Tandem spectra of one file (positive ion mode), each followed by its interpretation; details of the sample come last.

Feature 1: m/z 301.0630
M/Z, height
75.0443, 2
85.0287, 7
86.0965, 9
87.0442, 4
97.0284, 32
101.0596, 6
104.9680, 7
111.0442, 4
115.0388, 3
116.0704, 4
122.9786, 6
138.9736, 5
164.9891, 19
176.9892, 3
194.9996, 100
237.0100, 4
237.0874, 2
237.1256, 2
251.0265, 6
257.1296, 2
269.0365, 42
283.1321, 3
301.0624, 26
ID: Mass differences fit CH4O to 269.0365. Low-mass fragments fit 101.0596 C5H9O2+, 97.0284 C5H5O2+, 86.0965 C5H12N+, 85.0287 C4H5O2+. Eluted at 0.9 min.

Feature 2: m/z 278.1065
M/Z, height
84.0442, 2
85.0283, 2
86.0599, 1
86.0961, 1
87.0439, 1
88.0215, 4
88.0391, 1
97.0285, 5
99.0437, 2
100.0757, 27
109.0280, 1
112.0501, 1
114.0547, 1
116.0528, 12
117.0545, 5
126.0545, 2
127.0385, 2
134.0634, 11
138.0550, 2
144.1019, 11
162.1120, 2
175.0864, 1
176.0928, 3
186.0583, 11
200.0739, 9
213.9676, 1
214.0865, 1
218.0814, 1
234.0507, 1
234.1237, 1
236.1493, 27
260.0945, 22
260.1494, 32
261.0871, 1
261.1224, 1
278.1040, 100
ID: Mass differences fit C6H10O5 to 116.0528. Low-mass fragments fit 162.1120 C7H16NO3+, 144.1019 C7H14NO2+, 127.0385 C6H7O3+, 126.0545 C6H8NO2+, 100.0757 C5H10NO+, 99.0437 C5H7O2+, 97.0285 C5H5O2+, 85.0283 C4H5O2+, 84.0442 C4H6NO+. Eluted at 0.9 min.

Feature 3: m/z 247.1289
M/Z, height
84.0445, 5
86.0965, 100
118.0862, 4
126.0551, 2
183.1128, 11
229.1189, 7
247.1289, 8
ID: Ion C10H19N2O5+, likely [M+H]+ of C10H18N2O5; structure open. Class: Carboxylic acids and derivatives. (p = 1.00). Eluted at 1.0 min.
Candidates for C10H18N2O5 [M+H]+, with the chance of each: Leu-Asp, CC(C)CC(N)C(=O)NC(CC(=O)O)C(=O)O: 0.06 | Ile-Asp, CCC(C)C(N)C(=O)NC(CC(=O)O)C(=O)O: 0.05 | something else: 0.89
Annotated peaks: m/z 84.0445 C4H6NO+ | m/z 86.0965 C5H12N+ | m/z 118.0862 C5H12NO2+ | m/z 183.1128 C9H15N2O2+ | m/z 229.1189 C10H17N2O4+ | m/z 247.1289 C10H19N2O5+ precursor

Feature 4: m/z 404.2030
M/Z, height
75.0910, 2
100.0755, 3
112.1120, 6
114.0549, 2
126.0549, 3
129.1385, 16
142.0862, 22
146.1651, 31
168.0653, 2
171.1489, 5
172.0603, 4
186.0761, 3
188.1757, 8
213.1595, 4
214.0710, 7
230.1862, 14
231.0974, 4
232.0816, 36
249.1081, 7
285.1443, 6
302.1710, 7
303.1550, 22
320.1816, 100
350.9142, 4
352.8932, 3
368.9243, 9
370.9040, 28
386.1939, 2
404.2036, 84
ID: Low-mass fragments fit 146.1651 C7H20N3+, 142.0862 C7H12NO2+, 129.1385 C7H17N2+, 112.1120 C7H14N+. Eluted at 1.0 min.

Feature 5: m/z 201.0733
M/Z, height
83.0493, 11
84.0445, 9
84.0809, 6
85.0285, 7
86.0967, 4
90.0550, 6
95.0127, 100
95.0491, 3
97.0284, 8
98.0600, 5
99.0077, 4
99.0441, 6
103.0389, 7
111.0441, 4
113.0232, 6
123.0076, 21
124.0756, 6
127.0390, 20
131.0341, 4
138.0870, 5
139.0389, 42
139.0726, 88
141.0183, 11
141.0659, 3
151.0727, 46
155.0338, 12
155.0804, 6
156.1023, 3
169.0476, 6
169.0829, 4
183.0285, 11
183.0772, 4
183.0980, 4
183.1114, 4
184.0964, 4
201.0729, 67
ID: Ion C7H14NaO5+, likely [M+Na]+ of C7H14O5; structure open. A better scan would help confirm this. (p = 0.81). Eluted at 1.0 min.
Annotated peaks: m/z 83.0493 C5H7O+ | m/z 85.0285 C4H5O2+ | m/z 95.0127 C5H3O2+ | m/z 97.0284 C5H5O2+ | m/z 99.0077 C4H3O3+ | m/z 99.0441 C5H7O2+ | m/z 103.0389 C4H7O3+ | m/z 111.0441 C6H7O2+ | m/z 113.0232 C5H5O3+ | m/z 127.0390 C6H7O3+ | m/z 139.0726 C6H12NaO2+ | m/z 169.0476 C6H10NaO4+ | m/z 201.0729 C7H14NaO5+ precursor

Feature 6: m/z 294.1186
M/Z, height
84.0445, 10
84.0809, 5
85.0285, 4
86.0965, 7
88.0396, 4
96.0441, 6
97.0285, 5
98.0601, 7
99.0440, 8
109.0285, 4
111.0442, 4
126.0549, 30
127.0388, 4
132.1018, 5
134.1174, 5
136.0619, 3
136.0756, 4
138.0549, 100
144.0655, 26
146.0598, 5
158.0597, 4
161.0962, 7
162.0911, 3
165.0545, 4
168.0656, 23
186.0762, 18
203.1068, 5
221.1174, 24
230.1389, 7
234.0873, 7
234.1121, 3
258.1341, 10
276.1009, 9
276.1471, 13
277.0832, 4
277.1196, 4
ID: [M+H]+ of C11H19NO8; best candidate, uncertain: N-Acetylmuramic Acid, CC(=O)NC1C(O)OC(CO)C(O)C1OC(C)C(=O)O. Class: Organooxygen compounds. (p = 0.59). Eluted at 1.0 min.
Candidates for C11H19NO8 [M+H]+, with the chance of each: N-Acetylmuramic Acid, CC(=O)NC1C(O)OC(CO)C(O)C1OC(C)C(=O)O: 0.66 | something else: 0.34
Annotated peaks: m/z 84.0445 C4H6NO+ | m/z 84.0809 C5H10N+ | m/z 85.0285 C4H5O2+ | m/z 86.0965 C5H12N+ | m/z 96.0441 C5H6NO+ | m/z 97.0285 C5H5O2+ | m/z 98.0601 C5H8NO+ | m/z 99.0440 C5H7O2+ | m/z 111.0442 C6H7O2+ | m/z 126.0549 C6H8NO2+ | m/z 132.1018 C6H14NO2+ | m/z 134.1174 C6H16NO2+ | m/z 136.0756 C8H10NO+ | m/z 138.0549 C7H8NO2+ | m/z 144.0655 C6H10NO3+ | m/z 146.0598 C9H8NO+ | m/z 165.0545 C9H9O3+ | m/z 168.0656 C8H10NO3+ | m/z 186.0762 C8H12NO4+

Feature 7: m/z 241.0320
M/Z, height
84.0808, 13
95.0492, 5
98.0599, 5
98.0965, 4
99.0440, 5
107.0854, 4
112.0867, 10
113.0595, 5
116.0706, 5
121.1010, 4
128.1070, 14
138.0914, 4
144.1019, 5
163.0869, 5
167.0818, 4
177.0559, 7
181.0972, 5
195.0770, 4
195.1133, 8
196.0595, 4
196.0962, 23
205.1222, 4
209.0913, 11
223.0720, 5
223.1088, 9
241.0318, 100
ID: Low-mass fragments fit 113.0595 C6H9O2+, 99.0440 C5H7O2+. Eluted at 1.0 min.

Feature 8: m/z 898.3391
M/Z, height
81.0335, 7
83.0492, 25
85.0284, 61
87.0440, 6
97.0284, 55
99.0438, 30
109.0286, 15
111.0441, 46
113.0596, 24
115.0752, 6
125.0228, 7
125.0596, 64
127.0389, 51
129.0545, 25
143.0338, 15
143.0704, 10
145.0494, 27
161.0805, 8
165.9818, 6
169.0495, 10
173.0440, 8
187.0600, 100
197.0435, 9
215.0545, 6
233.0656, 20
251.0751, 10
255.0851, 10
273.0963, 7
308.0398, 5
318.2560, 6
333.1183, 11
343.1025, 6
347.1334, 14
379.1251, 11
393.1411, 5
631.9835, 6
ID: Ion formula probably C34H60NO26+. (p = 0.77). Eluted at 1.0 min.
Annotated peaks: m/z 81.0335 C5H5O+ | m/z 83.0492 C5H7O+ | m/z 85.0284 C4H5O2+ | m/z 87.0440 C4H7O2+ | m/z 97.0284 C5H5O2+ | m/z 99.0438 C5H7O2+ | m/z 109.0286 C6H5O2+ | m/z 111.0441 C6H7O2+ | m/z 113.0596 C6H9O2+ | m/z 115.0752 C6H11O2+ | m/z 125.0228 C6H5O3+ | m/z 125.0596 C7H9O2+ | m/z 127.0389 C6H7O3+ | m/z 129.0545 C6H9O3+ | m/z 143.0338 C6H7O4+ | m/z 143.0704 C7H11O3+ | m/z 145.0494 C6H9O4+ | m/z 161.0805 C7H13O4+ | m/z 169.0495 C8H9O4+ | m/z 173.0440 C7H9O5+ | m/z 187.0600 C8H11O5+ | m/z 197.0435 C9H9O5+ | m/z 215.0545 C9H11O6+ | m/z 233.0656 C9H13O7+ | m/z 251.0751 C9H15O8+ | m/z 273.0963 C12H17O7+ | m/z 308.0398 C13H10NO8+ | m/z 333.1183 C14H21O9+ | m/z 343.1025 C15H19O9+ | m/z 347.1334 C15H23O9+ | m/z 379.1251 C18H21NO8+•

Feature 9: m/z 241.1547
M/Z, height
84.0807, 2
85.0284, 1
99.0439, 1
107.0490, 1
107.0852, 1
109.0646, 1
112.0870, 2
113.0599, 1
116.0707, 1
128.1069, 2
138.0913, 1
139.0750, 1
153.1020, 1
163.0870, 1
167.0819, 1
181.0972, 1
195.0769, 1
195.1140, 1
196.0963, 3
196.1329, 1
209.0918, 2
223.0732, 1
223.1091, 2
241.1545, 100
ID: Ion formula probably C12H21N2O3+. (p = 0.58). Eluted at 1.0 min.
Annotated peaks: m/z 84.0807 C5H10N+ | m/z 85.0284 C4H5O2+ | m/z 99.0439 C5H7O2+ | m/z 107.0490 C7H7O+ | m/z 107.0852 C8H11+ | m/z 109.0646 C7H9O+ | m/z 113.0599 C6H9O2+ | m/z 116.0707 C5H10NO2+ | m/z 128.1069 C7H14NO+ | m/z 138.0913 C8H12NO+ | m/z 139.0750 C8H11O2+ | m/z 153.1020 C8H13N2O+ | m/z 163.0870 C9H11N2O+ | m/z 167.0819 C8H11N2O2+ | m/z 181.0972 C9H13N2O2+ | m/z 196.0963 C10H14NO3+ | m/z 196.1329 C11H18NO2+ | m/z 241.1545 C12H21N2O3+ precursor

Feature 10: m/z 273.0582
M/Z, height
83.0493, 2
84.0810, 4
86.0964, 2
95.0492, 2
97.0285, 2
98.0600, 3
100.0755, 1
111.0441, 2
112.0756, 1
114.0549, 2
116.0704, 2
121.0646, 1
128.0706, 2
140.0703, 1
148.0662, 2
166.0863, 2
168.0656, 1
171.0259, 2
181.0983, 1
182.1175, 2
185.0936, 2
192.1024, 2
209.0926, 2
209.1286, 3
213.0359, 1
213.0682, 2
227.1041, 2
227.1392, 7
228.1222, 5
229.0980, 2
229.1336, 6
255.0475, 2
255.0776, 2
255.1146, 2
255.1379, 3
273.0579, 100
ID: Mass differences fit H2O to 255.0475, C2H4O2 to 213.0359. Low-mass fragments fit 168.0656 C8H10NO3+, 121.0646 C8H9O+, 114.0549 C5H8NO2+, 111.0441 C6H7O2+, 98.0600 C5H8NO+, 97.0285 C5H5O2+, 95.0492 C6H7O+, 83.0493 C5H7O+. Eluted at 1.1 min.

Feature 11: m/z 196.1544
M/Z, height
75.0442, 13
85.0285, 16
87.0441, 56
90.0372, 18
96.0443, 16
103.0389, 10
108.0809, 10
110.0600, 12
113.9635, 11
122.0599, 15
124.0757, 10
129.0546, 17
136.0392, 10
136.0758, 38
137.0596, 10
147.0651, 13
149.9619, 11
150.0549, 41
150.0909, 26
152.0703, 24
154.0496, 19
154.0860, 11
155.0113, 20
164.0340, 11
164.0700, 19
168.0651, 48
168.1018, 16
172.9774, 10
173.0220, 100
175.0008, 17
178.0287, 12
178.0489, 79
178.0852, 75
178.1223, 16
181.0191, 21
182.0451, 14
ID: Ion formula probably C8H22NO4+. A better scan would help confirm this. Eluted at 1.1 min.

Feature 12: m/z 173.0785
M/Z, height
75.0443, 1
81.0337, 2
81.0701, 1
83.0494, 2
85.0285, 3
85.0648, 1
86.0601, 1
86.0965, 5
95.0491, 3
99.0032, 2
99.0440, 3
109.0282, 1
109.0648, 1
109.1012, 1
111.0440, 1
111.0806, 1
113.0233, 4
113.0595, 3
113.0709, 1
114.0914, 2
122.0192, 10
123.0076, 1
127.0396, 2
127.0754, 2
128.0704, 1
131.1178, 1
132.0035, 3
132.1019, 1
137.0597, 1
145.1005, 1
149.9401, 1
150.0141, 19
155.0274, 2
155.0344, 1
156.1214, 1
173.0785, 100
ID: Low-mass fragments fit 128.0704 C6H10NO2+, 113.0709 C5H9N2O+, 113.0233 C5H5O3+, 99.0440 C5H7O2+. Eluted at 1.1 min.

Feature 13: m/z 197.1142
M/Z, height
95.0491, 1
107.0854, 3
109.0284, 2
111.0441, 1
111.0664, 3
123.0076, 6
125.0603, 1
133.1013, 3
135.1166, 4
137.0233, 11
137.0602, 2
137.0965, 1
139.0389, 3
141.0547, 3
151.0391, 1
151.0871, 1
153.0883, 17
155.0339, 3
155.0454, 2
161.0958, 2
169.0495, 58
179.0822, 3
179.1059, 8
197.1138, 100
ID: Ion formula probably C7H13N6O+. A better scan would help confirm this. Eluted at 1.1 min.

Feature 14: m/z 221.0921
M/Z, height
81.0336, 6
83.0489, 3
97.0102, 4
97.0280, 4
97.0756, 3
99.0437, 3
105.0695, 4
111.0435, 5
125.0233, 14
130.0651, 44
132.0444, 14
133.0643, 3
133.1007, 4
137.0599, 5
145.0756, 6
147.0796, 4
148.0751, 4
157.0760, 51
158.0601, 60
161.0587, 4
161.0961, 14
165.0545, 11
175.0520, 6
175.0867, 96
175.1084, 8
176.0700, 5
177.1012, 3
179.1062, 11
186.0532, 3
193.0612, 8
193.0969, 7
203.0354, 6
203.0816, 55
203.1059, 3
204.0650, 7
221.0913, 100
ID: [M+H]+ of C11H12N2O3; best candidate, uncertain: Oxindolylalanine, NC(CC1C(=O)Nc2ccccc21)C(=O)O. (p = 0.59). Eluted at 1.1 min.
Candidates for C11H12N2O3 [M+H]+, with the chance of each: Oxindolylalanine, NC(CC1C(=O)Nc2ccccc21)C(=O)O: 0.59 | O=C(O)C1CC2c3ccccc3NOC2N1: 0.04 | 2-(3-amino-2-oxo-3,4-dihydro-1H-quinolin-4-yl)acetic acid, NC1C(=O)Nc2ccccc2C1CC(=O)O: 0.04 | O=C(O)C1CC2(O)c3ccccc3NC2N1: 0.03 | something else: 0.30
Annotated peaks: m/z 81.0336 C5H5O+ | m/z 111.0435 C6H7O2+ | m/z 125.0233 C6H5O3+ | m/z 130.0651 C9H8N+ | m/z 132.0444 C8H6NO+ | m/z 133.1007 C10H13+ | m/z 137.0599 C8H9O2+ | m/z 145.0756 C9H9N2+ | m/z 147.0796 C10H11O+ | m/z 148.0751 C9H10NO+ | m/z 157.0760 C10H9N2+ | m/z 158.0601 C10H8NO+ | m/z 161.0587 C10H9O2+ | m/z 165.0545 C9H9O3+ | m/z 175.0867 C10H11N2O+ | m/z 176.0700 C10H10NO2+ | m/z 193.0612 C9H9N2O3+ | m/z 193.0969 C10H13N2O2+ | m/z 203.0816 C11H11N2O2+ | m/z 204.0650 C11H10NO3+ | m/z 221.0913 C11H13N2O3+ precursor

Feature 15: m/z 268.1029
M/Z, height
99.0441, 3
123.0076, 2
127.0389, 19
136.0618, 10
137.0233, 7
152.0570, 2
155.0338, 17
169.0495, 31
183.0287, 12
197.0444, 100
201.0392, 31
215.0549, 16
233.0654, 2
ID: Ion C9H18NO8+, likely [M+NH4]+ of C9H14O8; structure open. (p = 0.81). Eluted at 1.1 min.
Annotated peaks: m/z 127.0389 C6H7O3+ | m/z 137.0233 C7H5O3+ | m/z 155.0338 C7H7O4+ | m/z 169.0495 C8H9O4+ | m/z 183.0287 C8H7O5+ | m/z 197.0444 C9H9O5+ | m/z 201.0392 C8H9O6+ | m/z 215.0549 C9H11O6+

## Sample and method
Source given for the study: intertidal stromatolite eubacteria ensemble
Acquired on: Q Exactive
This injection: material: pool water (dissolved organic matter); site: S10; extract: methanol (100%); method: C18 reverse phase, positive ESI, Q Exactive; setting: stromatolite barrage pool
Data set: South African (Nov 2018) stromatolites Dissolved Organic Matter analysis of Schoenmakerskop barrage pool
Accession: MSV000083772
